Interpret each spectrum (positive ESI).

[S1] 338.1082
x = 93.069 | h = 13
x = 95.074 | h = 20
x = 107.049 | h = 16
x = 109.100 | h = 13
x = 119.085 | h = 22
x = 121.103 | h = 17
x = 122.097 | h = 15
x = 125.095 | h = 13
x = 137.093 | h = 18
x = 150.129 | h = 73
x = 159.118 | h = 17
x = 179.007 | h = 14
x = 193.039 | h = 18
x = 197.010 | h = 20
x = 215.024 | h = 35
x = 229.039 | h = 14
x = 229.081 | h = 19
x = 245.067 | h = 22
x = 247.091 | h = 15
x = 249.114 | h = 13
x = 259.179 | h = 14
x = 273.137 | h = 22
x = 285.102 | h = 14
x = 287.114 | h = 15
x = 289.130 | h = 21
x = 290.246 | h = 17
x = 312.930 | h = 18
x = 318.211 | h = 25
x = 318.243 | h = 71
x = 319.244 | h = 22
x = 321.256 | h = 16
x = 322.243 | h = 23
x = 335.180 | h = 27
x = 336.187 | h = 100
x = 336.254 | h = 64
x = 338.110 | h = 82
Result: Low-mass fragments fit 150.129 C10H16N+, 122.097 C8H12N+. Observed at 4.9 min.

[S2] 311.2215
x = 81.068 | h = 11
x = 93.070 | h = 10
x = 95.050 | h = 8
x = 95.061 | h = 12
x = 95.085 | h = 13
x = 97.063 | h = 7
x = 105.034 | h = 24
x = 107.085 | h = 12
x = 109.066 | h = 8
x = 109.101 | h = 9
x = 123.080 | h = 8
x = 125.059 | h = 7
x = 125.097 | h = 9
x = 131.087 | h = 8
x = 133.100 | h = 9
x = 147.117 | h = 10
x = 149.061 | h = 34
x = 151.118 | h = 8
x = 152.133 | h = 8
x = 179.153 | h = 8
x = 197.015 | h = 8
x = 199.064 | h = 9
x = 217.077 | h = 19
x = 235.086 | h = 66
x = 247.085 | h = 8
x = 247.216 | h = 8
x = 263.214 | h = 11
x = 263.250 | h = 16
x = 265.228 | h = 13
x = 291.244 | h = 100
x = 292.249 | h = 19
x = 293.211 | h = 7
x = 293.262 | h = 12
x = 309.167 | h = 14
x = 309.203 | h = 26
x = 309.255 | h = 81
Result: Best ion formula, uncertain: C18H31O4+. Some main peaks are unassigned, so the spectrum may be mixed. Observed at 4.9 min.

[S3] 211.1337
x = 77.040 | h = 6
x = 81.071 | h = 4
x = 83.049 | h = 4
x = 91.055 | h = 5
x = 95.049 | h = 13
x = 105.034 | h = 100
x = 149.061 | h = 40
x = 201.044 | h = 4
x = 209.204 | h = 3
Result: Ion C12H19O3+, likely [M+H]+ of C12H18O3; structure open. Estimated probability 0.84. Observed at 5.0 min.
Annotated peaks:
  149.061 = C9H9O2+
  105.034 = C7H5O+
  95.049 = C6H7O+
  91.055 = C7H7+
  81.071 = C6H9+
  77.040 = C6H5+

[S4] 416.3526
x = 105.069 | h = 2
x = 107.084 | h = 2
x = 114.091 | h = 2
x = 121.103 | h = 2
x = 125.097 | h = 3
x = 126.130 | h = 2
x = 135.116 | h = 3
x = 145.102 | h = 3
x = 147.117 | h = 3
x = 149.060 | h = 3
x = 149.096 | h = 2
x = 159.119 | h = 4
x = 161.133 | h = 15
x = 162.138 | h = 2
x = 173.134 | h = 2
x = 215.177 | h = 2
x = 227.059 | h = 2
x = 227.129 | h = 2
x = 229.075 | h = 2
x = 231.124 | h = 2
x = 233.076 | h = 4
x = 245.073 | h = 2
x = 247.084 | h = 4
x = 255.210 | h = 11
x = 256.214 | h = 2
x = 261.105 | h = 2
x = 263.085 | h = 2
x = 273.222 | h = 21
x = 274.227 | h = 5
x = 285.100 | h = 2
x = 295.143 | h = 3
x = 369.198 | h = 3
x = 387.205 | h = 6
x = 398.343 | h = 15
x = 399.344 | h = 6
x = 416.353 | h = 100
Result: Likely Tomatidine, CC1CCC2(NC1)OC1CC3C4CCC5CC(O)CCC5(C)C4CCC3(C)C1C2C (C27H45NO2, [M+H]+). Likely class: Steroids and steroid derivatives. Estimated probability 0.85. Observed at 5.0 min.
Annotated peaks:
  416.353 = C27H46NO2+ precursor
  398.343 = C27H44NO+
  273.222 = C19H29O+
  255.210 = C19H27+
  173.134 = C13H17+
  161.133 = C12H17+
  149.096 = C10H13O+
  149.060 = C9H9O2+
  147.117 = C11H15+
  145.102 = C11H13+
  135.116 = C10H15+
  125.097 = C8H13O+
  121.103 = C9H13+
  114.091 = C6H12NO+
  107.084 = C8H11+
  105.069 = C8H9+
Candidates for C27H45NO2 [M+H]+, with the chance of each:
  Tomatidine, CC1CCC2(NC1)OC1CC3C4CCC5CC(O)CCC5(C)C4CCC3(C)C1C2C, p=0.85
  something else, p=0.15

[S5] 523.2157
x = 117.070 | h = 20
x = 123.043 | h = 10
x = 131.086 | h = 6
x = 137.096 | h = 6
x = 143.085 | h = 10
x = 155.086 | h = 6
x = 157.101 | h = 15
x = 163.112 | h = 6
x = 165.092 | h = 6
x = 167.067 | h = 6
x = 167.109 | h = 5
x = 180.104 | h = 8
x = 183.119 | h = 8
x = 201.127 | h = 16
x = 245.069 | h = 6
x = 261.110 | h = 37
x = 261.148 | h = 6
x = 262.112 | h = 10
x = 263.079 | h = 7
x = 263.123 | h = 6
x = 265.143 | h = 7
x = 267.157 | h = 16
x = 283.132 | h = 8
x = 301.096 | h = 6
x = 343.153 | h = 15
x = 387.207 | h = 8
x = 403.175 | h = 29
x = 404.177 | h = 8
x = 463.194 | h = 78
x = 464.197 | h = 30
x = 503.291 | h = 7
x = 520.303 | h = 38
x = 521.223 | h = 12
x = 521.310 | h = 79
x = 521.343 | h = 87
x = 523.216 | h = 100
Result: Ion C24H36NaO11+, likely [M+Na]+ of C24H36O11; structure open. Estimated probability 0.72. Observed at 5.0 min.
Annotated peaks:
  523.216 = C24H36NaO11+ precursor
  463.194 = C22H32NaO9+
  343.153 = C18H24NaO5+
  263.123 = C13H20NaO4+
  263.079 = C10H15O8+
  183.119 = C14H15+
  167.109 = C10H15O2+
  167.067 = C7H12NaO3+
  165.092 = C10H13O2+
  163.112 = C11H15O+
  157.101 = C12H13+
  155.086 = C12H11+
  137.096 = C9H13O+
  131.086 = C10H11+
  117.070 = C9H9+

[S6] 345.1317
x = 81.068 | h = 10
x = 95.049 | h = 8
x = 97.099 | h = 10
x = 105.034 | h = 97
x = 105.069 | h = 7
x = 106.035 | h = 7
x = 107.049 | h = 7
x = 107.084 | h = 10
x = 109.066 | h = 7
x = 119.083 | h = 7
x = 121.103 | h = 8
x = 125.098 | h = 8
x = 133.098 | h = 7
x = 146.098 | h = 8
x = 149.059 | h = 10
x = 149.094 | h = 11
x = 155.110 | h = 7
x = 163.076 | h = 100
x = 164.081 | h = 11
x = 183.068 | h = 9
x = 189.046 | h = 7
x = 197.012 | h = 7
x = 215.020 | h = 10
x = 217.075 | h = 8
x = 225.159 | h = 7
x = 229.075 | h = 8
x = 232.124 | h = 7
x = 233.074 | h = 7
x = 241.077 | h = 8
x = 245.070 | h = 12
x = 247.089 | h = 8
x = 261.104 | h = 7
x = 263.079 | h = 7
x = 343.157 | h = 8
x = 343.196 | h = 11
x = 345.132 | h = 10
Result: Best ion formula, uncertain: C19H21O6+. Estimated probability 0.55. Observed at 5.0 min.
Annotated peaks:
  345.132 = C19H21O6+ precursor
  163.076 = C10H11O2+
  149.094 = C10H13O+
  149.059 = C9H9O2+
  125.098 = C8H13O+
  109.066 = C7H9O+
  107.084 = C8H11+
  107.049 = C7H7O+
  105.069 = C8H9+
  105.034 = C7H5O+
  97.099 = C7H13+
  95.049 = C6H7O+
  81.068 = C6H9+

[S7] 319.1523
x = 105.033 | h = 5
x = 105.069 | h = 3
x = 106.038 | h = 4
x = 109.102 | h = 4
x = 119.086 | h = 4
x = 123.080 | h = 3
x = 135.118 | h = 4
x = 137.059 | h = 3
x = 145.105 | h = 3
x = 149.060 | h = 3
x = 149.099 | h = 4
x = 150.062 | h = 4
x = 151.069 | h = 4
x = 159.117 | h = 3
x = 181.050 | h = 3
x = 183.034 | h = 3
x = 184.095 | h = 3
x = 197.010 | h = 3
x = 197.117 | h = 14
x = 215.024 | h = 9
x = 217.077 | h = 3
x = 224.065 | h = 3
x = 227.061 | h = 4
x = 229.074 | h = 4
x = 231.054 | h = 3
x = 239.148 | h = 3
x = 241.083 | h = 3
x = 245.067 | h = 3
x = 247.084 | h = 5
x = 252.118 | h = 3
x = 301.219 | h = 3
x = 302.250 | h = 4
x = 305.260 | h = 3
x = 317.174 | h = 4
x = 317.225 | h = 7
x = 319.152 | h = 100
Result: Best ion formula, uncertain: C16H24NaO5+. The call may need more than this one scan. Observed at 5.1 min.

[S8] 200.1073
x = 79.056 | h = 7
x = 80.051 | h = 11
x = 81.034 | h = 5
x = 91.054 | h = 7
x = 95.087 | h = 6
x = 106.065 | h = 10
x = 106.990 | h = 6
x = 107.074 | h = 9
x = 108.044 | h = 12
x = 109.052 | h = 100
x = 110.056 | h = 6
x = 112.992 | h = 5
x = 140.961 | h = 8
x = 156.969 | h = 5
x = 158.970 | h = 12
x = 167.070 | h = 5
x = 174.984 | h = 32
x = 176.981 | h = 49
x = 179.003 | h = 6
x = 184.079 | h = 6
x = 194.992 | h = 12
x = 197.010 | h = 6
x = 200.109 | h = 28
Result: Ion C13H14NO+, likely [M+H]+ of C13H13NO; structure open. Estimated probability 0.84. Observed at 5.1 min.
Annotated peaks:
  200.109 = C13H14NO+ precursor
  108.044 = C6H6NO+
  106.065 = C7H8N+
  95.087 = C7H11+
  91.054 = C7H7+
  81.034 = C5H5O+
  80.051 = C5H6N+
  79.056 = C6H7+

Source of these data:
Source: Homo sapiens
Acquired on: impact
Method: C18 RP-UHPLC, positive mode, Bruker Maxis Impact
Material: Urine
Data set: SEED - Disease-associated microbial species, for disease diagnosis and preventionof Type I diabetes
